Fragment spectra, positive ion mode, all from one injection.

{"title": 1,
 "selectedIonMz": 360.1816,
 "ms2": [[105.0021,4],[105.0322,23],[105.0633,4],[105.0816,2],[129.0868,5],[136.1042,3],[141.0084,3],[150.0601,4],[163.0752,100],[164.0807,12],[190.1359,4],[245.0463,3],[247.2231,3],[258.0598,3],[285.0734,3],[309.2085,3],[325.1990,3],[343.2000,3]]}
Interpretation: Composition C20H26NO5+; not identified further. A better scan would help confirm this. tR 3.2 min.
Peak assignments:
  m/z 163.0752 C10H11O2+

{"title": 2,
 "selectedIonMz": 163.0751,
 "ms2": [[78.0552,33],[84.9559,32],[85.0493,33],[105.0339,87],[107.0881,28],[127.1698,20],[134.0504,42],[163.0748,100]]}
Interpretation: Ion formula probably C10H11O2+. A better scan would help confirm this. tR 3.2 min.

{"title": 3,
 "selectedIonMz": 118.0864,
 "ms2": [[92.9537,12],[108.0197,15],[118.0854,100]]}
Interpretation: Ion formula probably C5H12NO2+. A better scan would help confirm this. tR 3.3 min.

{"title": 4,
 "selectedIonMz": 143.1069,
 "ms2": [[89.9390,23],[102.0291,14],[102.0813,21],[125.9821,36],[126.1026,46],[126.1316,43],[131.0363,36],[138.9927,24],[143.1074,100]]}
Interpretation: Composition C8H15O2+; not identified further. Much of the strong signal is not assigned to this ion. tR 3.3 min.

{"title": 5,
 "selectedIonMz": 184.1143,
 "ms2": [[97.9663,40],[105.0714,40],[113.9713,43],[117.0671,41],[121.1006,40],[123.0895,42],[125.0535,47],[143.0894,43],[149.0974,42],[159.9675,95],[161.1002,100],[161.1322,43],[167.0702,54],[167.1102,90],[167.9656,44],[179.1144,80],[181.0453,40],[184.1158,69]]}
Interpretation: Low-mass fragments fit 121.1006 C9H13+. Formula: undetermined. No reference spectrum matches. tR 3.4 min.

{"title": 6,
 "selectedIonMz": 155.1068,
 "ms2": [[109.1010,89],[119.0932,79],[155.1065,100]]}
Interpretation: Likely formula C9H14O2 ([M+H]+, ion C9H15O2+). A better scan would help confirm this. tR 3.4 min.
Possible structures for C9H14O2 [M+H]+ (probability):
  5-pent-1-enyloxolan-2-one, CCCC=CC1CCC(=O)O1 (10%)
  5-(3-methylbut-1-enyl)oxolan-2-one, CC(C)C=CC1CCC(=O)O1 (3%)
  other (87%)
Peak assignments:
  m/z 109.1010 C8H13+ (CH2O2 lost)
  m/z 155.1065 precursor

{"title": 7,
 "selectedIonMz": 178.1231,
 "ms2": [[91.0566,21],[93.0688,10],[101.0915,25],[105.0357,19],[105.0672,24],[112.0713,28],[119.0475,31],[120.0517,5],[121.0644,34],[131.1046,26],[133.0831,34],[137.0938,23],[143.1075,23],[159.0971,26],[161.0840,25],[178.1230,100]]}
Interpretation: Ion formula probably C11H16NO+. Much of the strong signal is not assigned to this ion. tR 3.4 min.

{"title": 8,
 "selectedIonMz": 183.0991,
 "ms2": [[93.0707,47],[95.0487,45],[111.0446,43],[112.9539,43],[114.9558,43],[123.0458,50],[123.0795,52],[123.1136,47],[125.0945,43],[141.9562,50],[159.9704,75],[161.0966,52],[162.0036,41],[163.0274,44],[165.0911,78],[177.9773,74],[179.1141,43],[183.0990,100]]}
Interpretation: Ion formula probably C6H11N6O+. A better scan would help confirm this. Much of the strong signal is not assigned to this ion. tR 3.5 min.

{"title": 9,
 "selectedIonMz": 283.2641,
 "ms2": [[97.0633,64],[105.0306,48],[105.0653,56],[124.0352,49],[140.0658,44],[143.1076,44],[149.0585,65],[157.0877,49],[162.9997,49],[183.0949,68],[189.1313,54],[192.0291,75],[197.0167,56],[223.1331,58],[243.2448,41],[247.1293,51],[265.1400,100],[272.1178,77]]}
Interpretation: Ion formula probably C18H35O2+. Much of the strong signal is not assigned to this ion. tR 3.5 min.

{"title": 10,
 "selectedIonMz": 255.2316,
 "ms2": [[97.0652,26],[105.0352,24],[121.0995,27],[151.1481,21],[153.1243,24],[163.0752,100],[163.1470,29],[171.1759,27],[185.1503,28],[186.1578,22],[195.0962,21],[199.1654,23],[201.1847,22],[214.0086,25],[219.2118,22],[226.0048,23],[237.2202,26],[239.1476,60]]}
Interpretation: Ion formula probably C16H31O2+. Much of the strong signal is not assigned to this ion. tR 3.5 min.

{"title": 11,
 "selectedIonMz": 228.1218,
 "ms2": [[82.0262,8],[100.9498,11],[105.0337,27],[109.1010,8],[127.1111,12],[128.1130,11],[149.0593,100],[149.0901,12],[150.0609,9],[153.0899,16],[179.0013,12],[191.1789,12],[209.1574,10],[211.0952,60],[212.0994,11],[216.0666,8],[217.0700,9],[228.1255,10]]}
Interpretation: Mass differences fit NH3 to 211.0952, C2H5NO2 to 153.0899. Low-mass fragments fit 109.1010 C8H13+. Formula: undetermined. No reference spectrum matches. tR 3.5 min.

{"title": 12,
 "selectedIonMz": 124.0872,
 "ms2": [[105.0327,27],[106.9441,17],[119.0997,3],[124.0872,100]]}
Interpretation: Ion formula probably C6H10N3+. tR 3.5 min.

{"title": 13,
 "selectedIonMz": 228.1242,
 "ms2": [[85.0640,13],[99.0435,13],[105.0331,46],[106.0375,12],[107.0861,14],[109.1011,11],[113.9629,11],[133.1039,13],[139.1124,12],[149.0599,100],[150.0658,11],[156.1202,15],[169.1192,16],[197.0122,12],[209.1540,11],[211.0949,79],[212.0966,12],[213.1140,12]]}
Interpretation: Ion formula probably C11H18NO4+. tR 3.6 min.

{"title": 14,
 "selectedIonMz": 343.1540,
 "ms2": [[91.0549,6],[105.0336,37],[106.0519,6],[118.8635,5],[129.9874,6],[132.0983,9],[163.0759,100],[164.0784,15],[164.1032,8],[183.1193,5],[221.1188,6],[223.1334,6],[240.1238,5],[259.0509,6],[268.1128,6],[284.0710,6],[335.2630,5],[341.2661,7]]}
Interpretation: Likely Di(propylene glycol) dibenzoate, CC(COCC(C)OC(=O)c1ccccc1)OC(=O)c1ccccc1 or a close isomer (C20H22O5, [M+H]+). Likely class: Benzene and substituted derivatives. tR 3.7 min.
Possible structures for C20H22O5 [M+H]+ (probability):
  Di(propylene glycol) dibenzoate, CC(COCC(C)OC(=O)c1ccccc1)OC(=O)c1ccccc1 (43%)
  2-(2-benzoyloxypropoxy)propyl benzoate, CC(COC(=O)c1ccccc1)OCC(C)OC(=O)c1ccccc1 (11%)
  3-(3-benzoyloxypropoxy)propyl benzoate, O=C(OCCCOCCCOC(=O)c1ccccc1)c1ccccc1 (6%)
  other (40%)
Peak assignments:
  m/z 91.0549 C7H7+
  m/z 105.0336 C7H5O+
  m/z 163.0759 C10H11O2+
  m/z 223.1334 C13H19O3+

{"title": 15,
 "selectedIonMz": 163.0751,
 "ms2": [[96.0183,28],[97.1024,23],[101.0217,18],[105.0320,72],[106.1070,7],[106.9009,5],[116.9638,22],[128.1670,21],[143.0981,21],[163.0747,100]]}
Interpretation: Ion formula probably C10H11O2+. May be an in-source fragment. Much of the strong signal is not assigned to this ion. tR 3.8 min.

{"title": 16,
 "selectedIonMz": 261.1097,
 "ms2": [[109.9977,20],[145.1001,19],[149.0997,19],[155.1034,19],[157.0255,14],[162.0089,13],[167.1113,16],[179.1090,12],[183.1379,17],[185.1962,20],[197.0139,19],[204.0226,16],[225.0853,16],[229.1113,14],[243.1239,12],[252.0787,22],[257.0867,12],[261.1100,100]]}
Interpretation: Ion formula probably C13H18NaO4+. Another ion of the same compound would help confirm this. tR 3.8 min.

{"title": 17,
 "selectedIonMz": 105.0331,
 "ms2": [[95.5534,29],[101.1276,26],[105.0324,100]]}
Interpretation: Ion formula probably C7H5O+. May be an in-source fragment. tR 3.9 min.

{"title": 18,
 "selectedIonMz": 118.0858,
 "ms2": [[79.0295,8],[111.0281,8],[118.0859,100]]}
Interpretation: Composition C5H12NO2+; not identified further. A better scan would help confirm this. tR 3.9 min.

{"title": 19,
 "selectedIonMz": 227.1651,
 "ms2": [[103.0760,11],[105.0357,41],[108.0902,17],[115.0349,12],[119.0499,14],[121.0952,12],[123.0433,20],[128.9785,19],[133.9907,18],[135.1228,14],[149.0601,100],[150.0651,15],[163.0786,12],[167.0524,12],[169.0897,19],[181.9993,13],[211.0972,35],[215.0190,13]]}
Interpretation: Ion formula probably C13H23O3+. A better scan would help confirm this. Much of the strong signal is not assigned to this ion. tR 3.9 min.

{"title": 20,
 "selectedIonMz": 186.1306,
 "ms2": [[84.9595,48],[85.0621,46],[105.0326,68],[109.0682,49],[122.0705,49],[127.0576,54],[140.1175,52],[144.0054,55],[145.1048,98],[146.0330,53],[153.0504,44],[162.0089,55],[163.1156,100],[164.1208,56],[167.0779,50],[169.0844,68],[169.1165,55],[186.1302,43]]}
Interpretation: Mass differences fit C3H9N to 127.0576. Formula: undetermined. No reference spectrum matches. tR 4.0 min.

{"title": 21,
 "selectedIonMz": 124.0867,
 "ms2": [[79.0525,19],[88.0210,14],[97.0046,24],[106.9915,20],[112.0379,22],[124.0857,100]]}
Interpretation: Ion formula probably C6H10N3+. A better scan would help confirm this. tR 4.0 min.

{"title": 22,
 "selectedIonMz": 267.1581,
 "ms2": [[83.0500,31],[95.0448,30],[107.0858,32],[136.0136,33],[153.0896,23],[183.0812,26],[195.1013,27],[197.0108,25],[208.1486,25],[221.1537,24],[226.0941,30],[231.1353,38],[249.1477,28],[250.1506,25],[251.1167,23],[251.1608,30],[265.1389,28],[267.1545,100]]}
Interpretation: Mass differences fit H2O to 249.1477, 2 H2O to 231.1353. Low-mass fragments fit 107.0858 C8H11+, 83.0500 C5H7O+. Formula: undetermined. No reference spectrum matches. tR 4.1 min.

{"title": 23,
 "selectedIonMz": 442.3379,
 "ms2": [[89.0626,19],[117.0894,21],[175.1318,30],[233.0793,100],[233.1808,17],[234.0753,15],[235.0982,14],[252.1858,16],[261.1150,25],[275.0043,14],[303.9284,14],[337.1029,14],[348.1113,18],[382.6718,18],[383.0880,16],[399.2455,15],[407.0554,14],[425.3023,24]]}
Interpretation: Ion formula probably C21H48NO8+. Much of the strong signal is not assigned to this ion. tR 4.1 min.

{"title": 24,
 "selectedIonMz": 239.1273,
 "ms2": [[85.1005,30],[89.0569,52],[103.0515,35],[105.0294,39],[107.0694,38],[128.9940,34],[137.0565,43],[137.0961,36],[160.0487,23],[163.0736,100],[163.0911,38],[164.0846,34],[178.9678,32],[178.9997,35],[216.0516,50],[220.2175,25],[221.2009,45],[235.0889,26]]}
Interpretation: Composition C13H19O4+; not identified further. A better scan would help confirm this. Much of the strong signal is not assigned to this ion. tR 4.2 min.

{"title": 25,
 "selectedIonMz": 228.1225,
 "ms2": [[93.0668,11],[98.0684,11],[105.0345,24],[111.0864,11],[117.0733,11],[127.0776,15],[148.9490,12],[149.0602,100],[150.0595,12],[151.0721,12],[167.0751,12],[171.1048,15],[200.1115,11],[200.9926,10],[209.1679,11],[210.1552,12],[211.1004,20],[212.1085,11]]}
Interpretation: Ion formula probably C11H18NO4+. Much of the strong signal is not assigned to this ion. tR 4.2 min.

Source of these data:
Organism: Homo sapiens
Acquired on: maXis
Preparation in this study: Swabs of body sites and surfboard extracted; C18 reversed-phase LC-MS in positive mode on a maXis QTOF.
Sample metadata: material: skin swab: Naval; method: C18 reversed phase, positive mode, maXis
Study: Surferbiome Ireland
